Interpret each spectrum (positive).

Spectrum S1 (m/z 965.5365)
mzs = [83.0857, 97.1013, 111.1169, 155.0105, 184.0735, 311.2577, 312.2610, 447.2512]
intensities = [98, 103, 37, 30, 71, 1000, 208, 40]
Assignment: Ion formula probably C44H87O18P2+. Observed at 5.1 min.
Peak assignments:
83.0857 = C6H11+
97.1013 = C7H13+
311.2577 = C19H35O3+

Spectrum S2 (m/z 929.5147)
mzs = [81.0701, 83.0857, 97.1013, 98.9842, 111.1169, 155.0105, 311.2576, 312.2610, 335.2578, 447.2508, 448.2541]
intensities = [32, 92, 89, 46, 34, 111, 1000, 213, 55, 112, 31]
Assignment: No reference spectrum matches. No confident formula. Fragments with one fitting formula: 97.1013 C7H13+, 83.0857 C6H11+. Observed at 5.1 min.

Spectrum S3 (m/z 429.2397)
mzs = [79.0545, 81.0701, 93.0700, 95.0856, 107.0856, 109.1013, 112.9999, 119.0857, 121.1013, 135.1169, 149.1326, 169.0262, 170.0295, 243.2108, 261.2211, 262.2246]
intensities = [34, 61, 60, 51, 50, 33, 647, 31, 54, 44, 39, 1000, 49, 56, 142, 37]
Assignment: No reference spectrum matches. Formula candidates: C22H38O6P+ (score 0.79, explains 93%); C27H34NaO3+ (score 0.09, explains 93%). Top candidate: [M+H]+ of C22H37O6P. Assuming C22H38O6P+: fragment formulas: 261.2211 C18H29O+, 243.2108 C18H27+, 169.0262 C4H10O5P+, 135.1169 C10H15+, 112.9999 CH6O4P+, 107.0856 C8H11+, 95.0856 C7H11+, 93.0700 C7H9+, 81.0701 C6H9+. Observed at 5.1 min.

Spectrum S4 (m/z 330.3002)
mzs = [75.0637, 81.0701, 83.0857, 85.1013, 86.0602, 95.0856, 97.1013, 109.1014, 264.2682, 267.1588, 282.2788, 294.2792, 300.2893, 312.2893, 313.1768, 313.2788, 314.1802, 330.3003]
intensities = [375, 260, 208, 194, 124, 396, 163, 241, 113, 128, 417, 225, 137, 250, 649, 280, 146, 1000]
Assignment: The ion is C19H40NO3+. Observed at 5.1 min.
Peak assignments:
81.0701 = C6H9+
83.0857 = C6H11+
85.1013 = C6H13+
86.0602 = C4H8NO+
95.0856 = C7H11+
97.1013 = C7H13+
109.1014 = C8H13+
264.2682 = C18H34N+
282.2788 = C18H36NO+
294.2792 = C19H36NO+
300.2893 = C18H38NO2+
312.2893 = C19H38NO2+
330.3003 = precursor

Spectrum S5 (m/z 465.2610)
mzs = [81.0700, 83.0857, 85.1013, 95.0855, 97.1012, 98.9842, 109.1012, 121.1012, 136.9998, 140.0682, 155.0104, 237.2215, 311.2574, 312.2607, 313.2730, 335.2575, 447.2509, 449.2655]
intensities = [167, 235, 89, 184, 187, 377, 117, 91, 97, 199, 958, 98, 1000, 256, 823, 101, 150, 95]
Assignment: Ion formula probably C22H42O8P+. Likely class: Glycerophospholipids. Observed at 5.2 min.
Peak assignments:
81.0700 = C6H9+
83.0857 = C6H11+
85.1013 = C6H13+
95.0855 = C7H11+
97.1012 = C7H13+
98.9842 = H4O4P+
109.1012 = C8H13+
136.9998 = C3H6O4P+
155.0104 = C3H8O5P+
237.2215 = C16H29O+
311.2574 = C19H35O3+
313.2730 = C19H37O3+
335.2575 = C21H35O3+
447.2509 = C22H40O7P+

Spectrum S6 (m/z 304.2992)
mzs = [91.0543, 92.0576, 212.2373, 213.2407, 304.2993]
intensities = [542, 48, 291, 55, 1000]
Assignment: [M]+ of C21H38N; a weak lead is Benzododecinium, CCCCCCCCCCCC[N+](C)(C)Cc1ccccc1 or something close to it. Likely class: Benzene and substituted derivatives. Observed at 5.2 min.
Peak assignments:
91.0543 = C7H7+
212.2373 = C14H30N+
304.2993 = precursor
Candidates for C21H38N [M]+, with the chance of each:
67% Benzododecinium, CCCCCCCCCCCC[N+](C)(C)Cc1ccccc1
33% none of these

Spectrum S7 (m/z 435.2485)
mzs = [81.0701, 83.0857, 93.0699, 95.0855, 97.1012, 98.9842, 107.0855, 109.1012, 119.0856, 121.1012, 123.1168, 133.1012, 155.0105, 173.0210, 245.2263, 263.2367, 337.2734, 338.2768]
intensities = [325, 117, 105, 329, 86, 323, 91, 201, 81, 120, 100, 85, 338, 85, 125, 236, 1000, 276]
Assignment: Tentatively the lipid LPA 18:2 (C21H39O7P, [M+H]+). Observed at 5.2 min.
Peak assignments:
81.0701 = C6H9+
83.0857 = C6H11+
93.0699 = C7H9+
95.0855 = C7H11+
97.1012 = C7H13+
98.9842 = H4O4P+
107.0855 = C8H11+
109.1012 = C8H13+
119.0856 = C9H11+
123.1168 = C9H15+
133.1012 = C10H13+
155.0105 = C3H8O5P+
173.0210 = C3H10O6P+
245.2263 = C18H29+
263.2367 = C18H31O+
337.2734 = C21H37O3+

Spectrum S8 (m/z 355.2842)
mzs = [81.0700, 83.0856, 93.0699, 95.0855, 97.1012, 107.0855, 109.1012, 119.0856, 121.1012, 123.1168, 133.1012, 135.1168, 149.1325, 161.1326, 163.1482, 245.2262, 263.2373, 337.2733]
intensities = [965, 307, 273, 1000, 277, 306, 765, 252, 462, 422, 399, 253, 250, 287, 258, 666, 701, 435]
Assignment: Ion C21H39O4+, likely [M+H]+ of C21H38O4; structure open. Observed at 5.2 min.
Peak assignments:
81.0700 = C6H9+
83.0856 = C6H11+
93.0699 = C7H9+
95.0855 = C7H11+
97.1012 = C7H13+
107.0855 = C8H11+
109.1012 = C8H13+
119.0856 = C9H11+
123.1168 = C9H15+
133.1012 = C10H13+
135.1168 = C10H15+
149.1325 = C11H17+
161.1326 = C12H17+
163.1482 = C12H19+
245.2262 = C18H29+
263.2373 = C18H31O+
337.2733 = C21H37O3+

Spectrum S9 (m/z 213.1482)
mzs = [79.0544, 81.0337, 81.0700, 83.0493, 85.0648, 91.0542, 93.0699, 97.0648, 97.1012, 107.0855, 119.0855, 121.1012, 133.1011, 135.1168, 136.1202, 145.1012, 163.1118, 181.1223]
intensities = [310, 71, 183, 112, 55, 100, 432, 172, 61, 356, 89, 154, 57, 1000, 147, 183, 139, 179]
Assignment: Ion C12H21O3+, likely [M+H]+ of C12H20O3; structure open. Observed at 5.2 min.
Peak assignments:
79.0544 = C6H7+
81.0337 = C5H5O+
81.0700 = C6H9+
83.0493 = C5H7O+
85.0648 = C5H9O+
91.0542 = C7H7+
93.0699 = C7H9+
97.0648 = C6H9O+
97.1012 = C7H13+
107.0855 = C8H11+
119.0855 = C9H11+
133.1011 = C10H13+
135.1168 = C10H15+
145.1012 = C11H13+
163.1118 = C11H15O+
181.1223 = C11H17O2+

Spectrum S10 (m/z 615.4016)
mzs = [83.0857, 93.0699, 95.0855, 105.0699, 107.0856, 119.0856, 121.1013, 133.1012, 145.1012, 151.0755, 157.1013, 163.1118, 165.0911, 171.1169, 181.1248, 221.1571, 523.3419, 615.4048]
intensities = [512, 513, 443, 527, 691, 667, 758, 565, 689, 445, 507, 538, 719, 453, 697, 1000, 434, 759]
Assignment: Ion formula probably C40H55O5+. Observed at 5.2 min.
Peak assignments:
83.0857 = C6H11+
93.0699 = C7H9+
95.0855 = C7H11+
105.0699 = C8H9+
107.0856 = C8H11+
119.0856 = C9H11+
133.1012 = C10H13+
145.1012 = C11H13+
151.0755 = C9H11O2+
157.1013 = C12H13+
163.1118 = C11H15O+
165.0911 = C10H13O2+
171.1169 = C13H15+
523.3419 = C33H47O5+
615.4048 = precursor

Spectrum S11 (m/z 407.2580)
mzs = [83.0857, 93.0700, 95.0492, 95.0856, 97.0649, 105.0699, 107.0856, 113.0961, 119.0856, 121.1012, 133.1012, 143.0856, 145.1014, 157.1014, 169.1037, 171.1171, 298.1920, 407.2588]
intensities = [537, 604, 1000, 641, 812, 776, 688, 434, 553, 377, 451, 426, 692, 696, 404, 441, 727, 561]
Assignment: Ion formula probably C27H35O3+. Observed at 5.2 min.
Peak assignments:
83.0857 = C6H11+
93.0700 = C7H9+
95.0492 = C6H7O+
95.0856 = C7H11+
97.0649 = C6H9O+
105.0699 = C8H9+
107.0856 = C8H11+
113.0961 = C7H13O+
119.0856 = C9H11+
133.1012 = C10H13+
143.0856 = C11H11+
145.1014 = C11H13+
157.1014 = C12H13+
171.1171 = C13H15+
298.1920 = C20H26O2+•
407.2588 = precursor

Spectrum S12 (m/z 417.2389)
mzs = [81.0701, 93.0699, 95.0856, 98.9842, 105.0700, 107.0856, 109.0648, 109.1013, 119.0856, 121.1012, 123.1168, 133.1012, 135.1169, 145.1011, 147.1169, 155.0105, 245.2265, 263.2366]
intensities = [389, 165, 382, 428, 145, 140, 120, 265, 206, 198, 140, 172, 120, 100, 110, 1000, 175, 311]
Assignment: Ion formula probably C21H38O6P+. Observed at 5.2 min.
Peak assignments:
81.0701 = C6H9+
93.0699 = C7H9+
95.0856 = C7H11+
98.9842 = H4O4P+
105.0700 = C8H9+
107.0856 = C8H11+
109.0648 = C7H9O+
109.1013 = C8H13+
119.0856 = C9H11+
123.1168 = C9H15+
133.1012 = C10H13+
135.1169 = C10H15+
145.1011 = C11H13+
147.1169 = C11H15+
155.0105 = C3H8O5P+
245.2265 = C18H29+
263.2366 = C18H31O+
Candidates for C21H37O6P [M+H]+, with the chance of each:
43% CPA(18:2(9Z,12Z)/0:0), CCCCCC=CCC=CCCCCCCCC(=O)OCC1COP(=O)(O)O1
57% none of these

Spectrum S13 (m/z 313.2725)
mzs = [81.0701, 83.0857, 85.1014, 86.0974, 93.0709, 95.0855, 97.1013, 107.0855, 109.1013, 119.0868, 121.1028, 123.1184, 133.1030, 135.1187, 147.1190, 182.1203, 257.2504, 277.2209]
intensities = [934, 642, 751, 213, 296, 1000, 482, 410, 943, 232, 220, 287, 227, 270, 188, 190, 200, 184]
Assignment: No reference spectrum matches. No confident formula. Fragments with one fitting formula: 109.1013 C8H13+, 107.0855 C8H11+, 97.1013 C7H13+, 95.0855 C7H11+, 85.1014 C6H13+, 83.0857 C6H11+, 81.0701 C6H9+. Observed at 5.2 min.

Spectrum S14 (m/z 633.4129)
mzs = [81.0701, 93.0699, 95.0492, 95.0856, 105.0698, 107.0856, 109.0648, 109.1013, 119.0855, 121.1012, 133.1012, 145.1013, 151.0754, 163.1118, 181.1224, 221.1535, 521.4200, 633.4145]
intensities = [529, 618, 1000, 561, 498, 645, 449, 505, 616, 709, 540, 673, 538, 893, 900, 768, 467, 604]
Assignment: Ion formula probably C40H57O6+. Observed at 5.3 min.
Peak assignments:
81.0701 = C6H9+
93.0699 = C7H9+
95.0492 = C6H7O+
95.0856 = C7H11+
105.0698 = C8H9+
107.0856 = C8H11+
109.0648 = C7H9O+
109.1013 = C8H13+
119.0855 = C9H11+
133.1012 = C10H13+
145.1013 = C11H13+
151.0754 = C9H11O2+
163.1118 = C11H15O+
181.1224 = C11H17O2+
221.1535 = C14H21O2+
633.4145 = precursor

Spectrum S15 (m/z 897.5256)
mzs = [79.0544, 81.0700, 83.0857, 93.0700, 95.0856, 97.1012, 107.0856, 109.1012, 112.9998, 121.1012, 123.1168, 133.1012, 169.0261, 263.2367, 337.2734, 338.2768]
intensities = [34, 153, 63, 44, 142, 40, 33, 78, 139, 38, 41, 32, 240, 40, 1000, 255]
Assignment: Ion C44H83O14P2+, likely [2M+H]+ of C22H41O7P; structure open. This ion alone may not settle the call. Observed at 5.3 min.
Peak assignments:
81.0700 = C6H9+
83.0857 = C6H11+
93.0700 = C7H9+
95.0856 = C7H11+
97.1012 = C7H13+
109.1012 = C8H13+
112.9998 = CH6O4P+
123.1168 = C9H15+
169.0261 = C4H10O5P+
263.2367 = C18H31O+
337.2734 = C21H37O3+

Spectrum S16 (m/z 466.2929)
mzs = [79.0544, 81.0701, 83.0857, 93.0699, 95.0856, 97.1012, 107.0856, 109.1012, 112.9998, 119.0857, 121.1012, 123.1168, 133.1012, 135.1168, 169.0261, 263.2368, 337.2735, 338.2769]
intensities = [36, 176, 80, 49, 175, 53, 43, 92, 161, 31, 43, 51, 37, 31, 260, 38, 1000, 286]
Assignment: [M+NH4]+ of C22H41O7P; a weak lead is CCCCCC=CCC=CCCCCCCCC(=O)OCC(O)COP(=O)(O)OC or something close to it. Likely class: Glycerophospholipids. Observed at 5.3 min.
Peak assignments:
81.0701 = C6H9+
83.0857 = C6H11+
93.0699 = C7H9+
95.0856 = C7H11+
97.1012 = C7H13+
107.0856 = C8H11+
109.1012 = C8H13+
112.9998 = CH6O4P+
123.1168 = C9H15+
169.0261 = C4H10O5P+
337.2735 = C21H37O3+
Candidates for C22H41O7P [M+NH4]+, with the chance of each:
52% CCCCCC=CCC=CCCCCCCCC(=O)OCC(O)COP(=O)(O)OC
4% CCCCCC=CCC=CCCCCCCCC(=O)OC(CO)COP(=O)(O)OC (in silico)
44% none of these

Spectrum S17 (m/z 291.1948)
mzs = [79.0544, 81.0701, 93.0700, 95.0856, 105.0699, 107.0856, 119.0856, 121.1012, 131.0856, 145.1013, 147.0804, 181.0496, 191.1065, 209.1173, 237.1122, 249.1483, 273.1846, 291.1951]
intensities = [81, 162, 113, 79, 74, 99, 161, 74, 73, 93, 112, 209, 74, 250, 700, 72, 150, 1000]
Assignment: The ion is C18H27O3+. Observed at 5.3 min.
Peak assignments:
79.0544 = C6H7+
81.0701 = C6H9+
93.0700 = C7H9+
95.0856 = C7H11+
105.0699 = C8H9+
107.0856 = C8H11+
119.0856 = C9H11+
131.0856 = C10H11+
145.1013 = C11H13+
147.0804 = C10H11O+
191.1065 = C12H15O2+
209.1173 = C12H17O3+
249.1483 = C15H21O3+
273.1846 = C18H25O2+
291.1951 = precursor

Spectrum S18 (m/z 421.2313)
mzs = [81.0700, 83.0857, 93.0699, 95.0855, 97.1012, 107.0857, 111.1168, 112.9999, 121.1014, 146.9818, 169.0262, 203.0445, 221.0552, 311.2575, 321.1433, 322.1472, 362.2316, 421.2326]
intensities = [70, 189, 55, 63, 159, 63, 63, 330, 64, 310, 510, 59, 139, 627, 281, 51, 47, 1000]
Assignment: [M+Na]+ of C18H39O7P; a weak lead is Tri(butoxyethyl)phosphate, CCCCOCCOP(=O)(OCCOCCCC)OCCOCCCC or something close to it. Observed at 5.3 min.
Peak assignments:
81.0700 = C6H9+
83.0857 = C6H11+
93.0699 = C7H9+
95.0855 = C7H11+
97.1012 = C7H13+
107.0857 = C8H11+
111.1168 = C8H15+
146.9818 = C2H5NaO4P+
203.0445 = C6H13NaO4P+
221.0552 = C6H15NaO5P+
311.2575 = C17H36NaO3+
321.1433 = C12H27NaO6P+
421.2326 = precursor
Candidates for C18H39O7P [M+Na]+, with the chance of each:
26% Tri(butoxyethyl)phosphate, CCCCOCCOP(=O)(OCCOCCCC)OCCOCCCC
4% tris[2-(2-methylpropoxy)ethyl] phosphate, CC(C)COCCOP(=O)(OCCOCC(C)C)OCCOCC(C)C
70% none of these

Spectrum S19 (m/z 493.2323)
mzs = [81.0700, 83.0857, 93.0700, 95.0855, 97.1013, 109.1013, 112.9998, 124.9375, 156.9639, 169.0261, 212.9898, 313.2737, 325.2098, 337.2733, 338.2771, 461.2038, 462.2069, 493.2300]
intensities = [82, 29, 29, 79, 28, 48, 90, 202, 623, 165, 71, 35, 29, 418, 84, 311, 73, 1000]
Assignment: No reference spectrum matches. No confident formula. Fragments with one fitting formula: 109.1013 C8H13+, 95.0855 C7H11+, 81.0700 C6H9+. Observed at 5.3 min.

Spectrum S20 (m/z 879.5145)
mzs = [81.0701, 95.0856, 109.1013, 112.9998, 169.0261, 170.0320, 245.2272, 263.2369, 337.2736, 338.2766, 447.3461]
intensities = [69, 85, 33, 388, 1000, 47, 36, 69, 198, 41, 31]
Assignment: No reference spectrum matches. No confident formula. Fragments with one fitting formula: 95.0856 C7H11+, 81.0701 C6H9+. Observed at 5.3 min.

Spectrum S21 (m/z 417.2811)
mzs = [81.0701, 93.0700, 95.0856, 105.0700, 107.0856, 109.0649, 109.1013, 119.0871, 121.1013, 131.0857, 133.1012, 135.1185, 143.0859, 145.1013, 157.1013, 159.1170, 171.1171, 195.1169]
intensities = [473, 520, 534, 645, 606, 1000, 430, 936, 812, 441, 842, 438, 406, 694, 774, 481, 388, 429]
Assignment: Ion formula probably C29H37O2+. Observed at 5.3 min.
Peak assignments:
81.0701 = C6H9+
93.0700 = C7H9+
95.0856 = C7H11+
105.0700 = C8H9+
107.0856 = C8H11+
109.0649 = C7H9O+
109.1013 = C8H13+
131.0857 = C10H11+
133.1012 = C10H13+
143.0859 = C11H11+
145.1013 = C11H13+
157.1013 = C12H13+
159.1170 = C12H15+
171.1171 = C13H15+
195.1169 = C15H15+

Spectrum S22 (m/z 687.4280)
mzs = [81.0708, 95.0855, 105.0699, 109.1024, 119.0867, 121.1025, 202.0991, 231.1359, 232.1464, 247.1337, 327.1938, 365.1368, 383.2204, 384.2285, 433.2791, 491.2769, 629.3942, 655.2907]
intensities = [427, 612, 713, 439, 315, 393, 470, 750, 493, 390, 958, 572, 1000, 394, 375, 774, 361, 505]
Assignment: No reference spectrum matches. No confident formula. Fragments with one fitting formula: 105.0699 C8H9+, 95.0855 C7H11+, 81.0708 C6H9+. Observed at 5.3 min.

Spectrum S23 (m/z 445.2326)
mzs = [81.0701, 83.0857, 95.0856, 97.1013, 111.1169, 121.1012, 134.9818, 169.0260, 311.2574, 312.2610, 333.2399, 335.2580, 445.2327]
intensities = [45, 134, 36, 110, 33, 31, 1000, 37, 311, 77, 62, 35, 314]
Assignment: Ion C20H39NaO7P+, likely [M+Na]+ of C20H39O7P; structure open. Observed at 5.3 min.
Peak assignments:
81.0701 = C6H9+
83.0857 = C6H11+
97.1013 = C7H13+
134.9818 = CH5NaO4P+
333.2399 = C19H34NaO3+
445.2327 = precursor
Candidates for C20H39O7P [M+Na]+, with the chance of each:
12% CCCCCCC=CCCCCCCCC(=O)OCC(O)COP(=O)(O)OC (in silico)
88% none of these

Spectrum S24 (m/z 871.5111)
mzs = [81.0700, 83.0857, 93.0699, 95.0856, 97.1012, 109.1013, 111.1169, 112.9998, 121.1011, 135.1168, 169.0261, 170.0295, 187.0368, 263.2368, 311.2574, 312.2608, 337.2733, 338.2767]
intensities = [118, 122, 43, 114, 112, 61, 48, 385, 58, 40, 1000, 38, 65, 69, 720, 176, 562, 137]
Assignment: Ion formula probably C40H82NaO14P2+. This scan alone may not settle the call. Observed at 5.3 min.
Peak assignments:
81.0700 = C6H9+
83.0857 = C6H11+
93.0699 = C7H9+
95.0856 = C7H11+
97.1012 = C7H13+
109.1013 = C8H13+
111.1169 = C8H15+
135.1168 = C10H15+
263.2368 = C18H31O+
Candidates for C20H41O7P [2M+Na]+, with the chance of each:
30% CCCCCCCCCCCCCCCC(=O)OCC(O)COP(=O)(O)OC
70% none of these

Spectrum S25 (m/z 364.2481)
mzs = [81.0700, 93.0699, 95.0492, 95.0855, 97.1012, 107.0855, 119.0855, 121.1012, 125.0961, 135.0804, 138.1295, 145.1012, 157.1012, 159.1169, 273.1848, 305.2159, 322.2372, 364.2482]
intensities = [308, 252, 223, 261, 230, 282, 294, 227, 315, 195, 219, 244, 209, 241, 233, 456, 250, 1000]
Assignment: The ion is C21H34NO4+. Observed at 5.3 min.
Peak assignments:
81.0700 = C6H9+
93.0699 = C7H9+
95.0492 = C6H7O+
95.0855 = C7H11+
97.1012 = C7H13+
107.0855 = C8H11+
119.0855 = C9H11+
125.0961 = C8H13O+
135.0804 = C9H11O+
145.1012 = C11H13+
157.1012 = C12H13+
159.1169 = C12H15+
273.1848 = C18H25O2+
322.2372 = C19H32NO3+
364.2482 = precursor

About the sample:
Source: Zea mays
Mass spectrometer: Q-Exactive
Preparation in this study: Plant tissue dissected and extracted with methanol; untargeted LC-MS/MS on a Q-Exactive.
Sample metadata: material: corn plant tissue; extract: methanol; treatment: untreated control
Dataset: Corn-Bacillus Interaction V
Repository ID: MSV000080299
